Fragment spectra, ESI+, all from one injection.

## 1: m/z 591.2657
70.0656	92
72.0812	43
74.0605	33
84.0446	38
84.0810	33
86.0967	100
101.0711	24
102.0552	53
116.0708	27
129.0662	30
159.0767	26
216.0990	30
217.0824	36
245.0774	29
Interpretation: Small ions: 116.0708 C5H10NO2+, 102.0552 C4H8NO2+, 101.0711 C4H9N2O+, 86.0967 C5H12N+, 84.0810 C5H10N+, 84.0446 C4H6NO+, 74.0605 C3H8NO+, 72.0812 C4H10N+, 70.0656 C4H8N+. Often a marker: 86.0967 (leucine or isoleucine immonium), 84.0810 (lysine or pipecolate immonium), 84.0446 (glutamate or glutamine fragment); isomers are possible. Eluted at 1.5 min.

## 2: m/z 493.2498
70.0655	100 <C4H8N+>
72.0812	64 <C4H10N+>
74.0605	22 <C3H8NO+>
84.0447	33 <C4H6NO+>
84.0810	37 <C5H10N+>
86.0967	80 <C5H12N+>
102.0551	20 <C4H8NO2+>
110.0714	19 <C5H8N3+>
116.0709	38 <C5H10NO2+>
120.0809	28
200.1281	34 <C10H18NO3+>
229.1552	38 <C11H21N2O3+>
307.1647	45
332.1709	23 <C15H26NO7+ (loss of C5H11N3O3)>
Interpretation: Tentative composition C20H37N4O10+. Another ion of the same compound would help confirm this. (p = 0.77). Eluted at 1.6 min.

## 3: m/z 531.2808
70.0656	80 <C4H8N+>
72.0812	47 <C4H10N+>
84.0447	16 <C4H6NO+>
84.0811	16 <C5H10N+>
86.0967	100 <C5H12N+>
102.0553	14 <C4H8NO2+>
120.0810	43
121.0844	15
147.0766	29 <C5H11N2O3+>
157.1340	22 <C8H17N2O+>
217.1189	35
246.1454	17 <C10H20N3O4+>
265.1553	12 <C14H21N2O3+>
286.1396	15 <C12H20N3O5+>
Interpretation: C22H39N6O9+; most likely C22H38N6O9 as [M+H]+. No structure assigned. A better scan would help confirm this. (p = 0.79). Eluted at 1.6 min.

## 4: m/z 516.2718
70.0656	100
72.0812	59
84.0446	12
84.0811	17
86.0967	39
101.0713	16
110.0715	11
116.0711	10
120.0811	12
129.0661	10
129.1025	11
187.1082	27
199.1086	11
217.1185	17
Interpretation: Small ions: 116.0711 C5H10NO2+, 101.0713 C4H9N2O+, 86.0967 C5H12N+, 84.0811 C5H10N+, 84.0446 C4H6NO+, 72.0812 C4H10N+, 70.0656 C4H8N+. Often a marker: 86.0967 (leucine or isoleucine immonium), 84.0811 (lysine or pipecolate immonium), 70.0656 (proline immonium); isomers are possible. Eluted at 1.5 min.

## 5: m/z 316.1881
60.0449	9 <C2H6NO+>
70.0656	75 <C4H8N+>
72.0812	13 <C4H10N+>
84.0810	9 <C5H10N+>
86.0967	50 <C5H12N+>
87.0556	7 <C3H7N2O+>
116.0708	100 <C5H10NO2+>
149.0600	20 <C9H9O2+ (loss of C5H17N3O3)>
157.0976	19 <C7H13N2O2+ (loss of C7H13NO3)>
173.1288	54 <C8H17N2O2+ (loss of C6H9NO3)>
185.0922	13 <C8H13N2O3+ (loss of C6H13NO2)>
201.1237	9 <C9H17N2O3+ (loss of C5H9NO2)>
229.1549	15 <C11H21N2O3+ (loss of C3H5NO2)>
316.1878	8 <precursor>
Interpretation: [M+H]+ of C14H25N3O5; a weak lead is Ser-Leu-Pro, CC(C)CC(NC(=O)C(N)CO)C(=O)N1CCCC1C(=O)O or something close to it. Likely class: Carboxylic acids and derivatives. (p = 0.52). Eluted at 1.6 min.
Candidates for C14H25N3O5 [M+H]+, with the chance of each: 0.17 Ser-Ile-Pro, CCC(C)C(NC(=O)C(N)CO)C(=O)N1CCCC1C(=O)O | 0.05 Ser-Leu-Pro, CC(C)CC(NC(=O)C(N)CO)C(=O)N1CCCC1C(=O)O | 0.05 Ile-Ser-Pro, CCC(C)C(N)C(=O)NC(CO)C(=O)N1CCCC1C(=O)O | 0.73 other

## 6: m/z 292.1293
60.0449	21 <C2H6NO+>
70.0655	9 <C4H8N+>
86.0966	10 <C5H12N+>
115.0504	11 <C4H7N2O2+ (loss of C10H11NO2)>
130.0653	8 <C9H8N+ (loss of C5H10N2O4)>
132.0809	10 <C9H10N+ (loss of C5H8N2O4)>
146.0603	10 <C9H8NO+ (loss of C5H10N2O3)>
159.0919	6 <C10H11N2+ (loss of C4H7NO4)>
188.0709	100 <C11H10NO2+ (loss of C3H8N2O2)>
189.0742	12
205.0975	49 <C11H13N2O2+ (loss of C3H5NO2)>
206.1009	7
246.1239	11 <C13H16N3O2+ (loss of CH2O2)>
292.1288	19 <precursor>
Interpretation: Likely NC(CO)C(=O)NC(Cc1c[nH]c2ccccc12)C(=O)O or a close isomer (C14H17N3O4, [M+H]+). Likely class: Carboxylic acids and derivatives. (p = 0.73). Eluted at 1.6 min.
Candidates for C14H17N3O4 [M+H]+, with the chance of each: 0.73 NC(CO)C(=O)NC(Cc1c[nH]c2ccccc12)C(=O)O | 0.27 other

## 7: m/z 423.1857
70.0656	16 <C4H8N+>
83.0606	25 <C4H7N2+>
84.0447	51 <C4H6NO+>
86.0967	15 <C5H12N+>
120.0810	97
129.0660	15 <C5H9N2O2+>
166.0866	100 <C9H12NO2+>
195.0764	20 <C9H11N2O3+>
212.1034	51 <C9H14N3O3+>
213.0873	13 <C9H13N2O4+>
240.0983	23 <C10H14N3O4+ (loss of C9H13NO3)>
241.0816	15 <C10H13N2O5+ (loss of C9H14N2O2)>
258.1083	14 <C10H16N3O5+ (loss of C9H11NO2)>
405.1774	24 <C19H25N4O6+ (loss of H2O)>
Interpretation: C19H27N4O7+; most likely C19H26N4O7 as [M+H]+. No structure assigned. (p = 1.00). Eluted at 1.6 min.
Candidates for C19H26N4O7 [M+H]+, with the chance of each: 0.27 Gln-Glu-Phe, NC(=O)CCC(N)C(=O)NC(CCC(=O)O)C(=O)NC(Cc1ccccc1)C(=O)O | 0.10 Glu-Gln-Phe, NC(=O)CCC(NC(=O)C(N)CCC(=O)O)C(=O)NC(Cc1ccccc1)C(=O)O | 0.63 other

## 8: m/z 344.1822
70.0656	100 <C4H8N+>
72.0812	8 <C4H10N+>
86.0967	29 <C5H12N+>
88.0395	4 <C3H6NO2+>
116.0708	9 <C5H10NO2+>
129.1024	4 <C6H13N2O+>
167.0818	6 <C8H11N2O2+ (loss of C7H15NO4)>
185.0923	41 <C8H13N2O3+ (loss of C7H13NO3)>
200.1398	11 <C9H18N3O2+ (loss of C6H8O4)>
213.0873	21 <C9H13N2O4+ (loss of C6H13NO2)>
229.1551	21 <C11H21N2O3+ (loss of C4H5NO3)>
267.1341	4 <C13H19N2O4+ (loss of C2H7NO2)>
309.1446	5 <C15H21N2O5+ (loss of H2O + NH3)>
344.1825	10 <precursor>
Interpretation: [M+H]+ of C15H25N3O6; a weak lead is Asp-Pro-Ile, CCC(C)C(NC(=O)C1CCCN1C(=O)C(N)CC(=O)O)C(=O)O or something close to it. (p = 0.52). Eluted at 1.6 min.
Candidates for C15H25N3O6 [M+H]+, with the chance of each: 0.24 Asp-Pro-Ile, CCC(C)C(NC(=O)C1CCCN1C(=O)C(N)CC(=O)O)C(=O)O | 0.16 Asp-Pro-Leu, CC(C)CC(NC(=O)C1CCCN1C(=O)C(N)CC(=O)O)C(=O)O | 0.60 other

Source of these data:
Source: Mus musculus
Instrument: Q Exactive
Study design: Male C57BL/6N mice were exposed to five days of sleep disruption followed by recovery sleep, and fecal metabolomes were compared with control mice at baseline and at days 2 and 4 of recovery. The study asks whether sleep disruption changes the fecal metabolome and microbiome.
Strain: C57BL/6N
Material: feces
Method: C18 UHPLC, Q Exactive, positive mode
Data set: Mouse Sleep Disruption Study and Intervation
Keywords: Sleep Disruption
Accession: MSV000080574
